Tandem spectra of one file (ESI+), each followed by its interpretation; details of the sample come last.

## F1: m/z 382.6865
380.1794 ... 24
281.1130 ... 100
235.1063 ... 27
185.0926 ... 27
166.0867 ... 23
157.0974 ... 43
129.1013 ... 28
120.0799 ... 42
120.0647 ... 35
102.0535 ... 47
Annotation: Low-mass fragments fit 102.0535 C4H8NO2+. Retention 230 s.

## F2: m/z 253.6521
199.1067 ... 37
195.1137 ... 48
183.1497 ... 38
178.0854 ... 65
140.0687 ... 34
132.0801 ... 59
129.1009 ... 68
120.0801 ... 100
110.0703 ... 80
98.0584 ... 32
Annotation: Not annotated. Retention 233 s.

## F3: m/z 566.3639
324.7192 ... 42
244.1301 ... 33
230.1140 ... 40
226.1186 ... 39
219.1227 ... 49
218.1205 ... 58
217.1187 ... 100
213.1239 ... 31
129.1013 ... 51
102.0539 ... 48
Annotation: Low-mass fragments fit 102.0539 C4H8NO2+. Retention 235 s.

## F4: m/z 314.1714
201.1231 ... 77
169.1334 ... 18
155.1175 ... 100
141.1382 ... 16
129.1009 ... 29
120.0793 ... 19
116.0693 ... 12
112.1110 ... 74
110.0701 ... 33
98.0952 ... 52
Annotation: Low-mass fragments fit 141.1382 C8H17N2+, 116.0693 C5H10NO2+, 112.1110 C7H14N+, 98.0952 C6H12N+. Retention 235 s.

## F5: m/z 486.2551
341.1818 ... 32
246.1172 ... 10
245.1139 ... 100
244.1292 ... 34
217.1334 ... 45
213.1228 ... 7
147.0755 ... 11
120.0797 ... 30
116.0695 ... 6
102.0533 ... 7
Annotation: Low-mass fragments fit 116.0695 C5H10NO2+, 102.0533 C4H8NO2+. Retention 240 s.

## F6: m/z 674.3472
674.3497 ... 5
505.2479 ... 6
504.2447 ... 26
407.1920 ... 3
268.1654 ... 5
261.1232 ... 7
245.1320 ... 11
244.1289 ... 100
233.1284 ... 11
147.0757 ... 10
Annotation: Tentatively CC(N)C(=O)NC(C(=O)N1CCCC1C(=O)NC(Cc1ccc(O)cc1)C(=O)N1CCCC1C(=O)NC(CCC(N)=O)C(=O)O)C(C)C or a related isomer (C32H47N7O9, [M+H]+). Confidence 0.51. Retention 242 s.
Possible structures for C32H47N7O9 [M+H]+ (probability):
  CC(N)C(=O)NC(C(=O)N1CCCC1C(=O)NC(Cc1ccc(O)cc1)C(=O)N1CCCC1C(=O)NC(CCC(N)=O)C(=O)O)C(C)C (0.51)
  other (0.49)
Peak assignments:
  674.3497 = precursor
  147.0757 = C5H11N2O3+

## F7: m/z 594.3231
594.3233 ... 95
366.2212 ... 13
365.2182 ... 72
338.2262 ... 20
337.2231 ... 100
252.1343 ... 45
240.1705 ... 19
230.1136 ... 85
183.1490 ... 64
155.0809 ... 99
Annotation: Tentatively CCC(C)C(NC(=O)C1CCCN1C(=O)CNC(=O)C1CCCN1)C(=O)N1CCCC1C(=O)NC(CC(N)=O)C(=O)O or a related isomer (C27H43N7O8, [M+H]+). Confidence 0.69. Retention 242 s.
Possible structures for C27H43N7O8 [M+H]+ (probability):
  CCC(C)C(NC(=O)C1CCCN1C(=O)CNC(=O)C1CCCN1)C(=O)N1CCCC1C(=O)NC(CC(N)=O)C(=O)O (0.69)
  CC(C)CC(NC(=O)C1CCCN1C(=O)CNC(=O)C1CCCN1)C(=O)N1CCCC1C(=O)NC(CC(N)=O)C(=O)O (in silico) (0.04)
  other (0.27)
Peak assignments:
  594.3233 = precursor
  183.1490 = C10H19N2O+
  155.0809 = C7H11N2O2+

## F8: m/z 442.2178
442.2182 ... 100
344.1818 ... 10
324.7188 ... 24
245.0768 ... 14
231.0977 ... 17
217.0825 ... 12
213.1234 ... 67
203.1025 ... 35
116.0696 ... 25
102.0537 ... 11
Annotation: Low-mass fragments fit 116.0696 C5H10NO2+, 102.0537 C4H8NO2+. Retention 243 s.

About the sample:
Species: Photorhabdus or Xenorhabdus
Instrument: impact
Preparation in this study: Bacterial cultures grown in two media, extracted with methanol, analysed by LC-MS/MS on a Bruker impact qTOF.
This injection: material: bacterial culture extract; extract: methanol; method: Bruker impact qTOF LC-MS/MS
Project: PhotoXeno Thai screen
MassIVE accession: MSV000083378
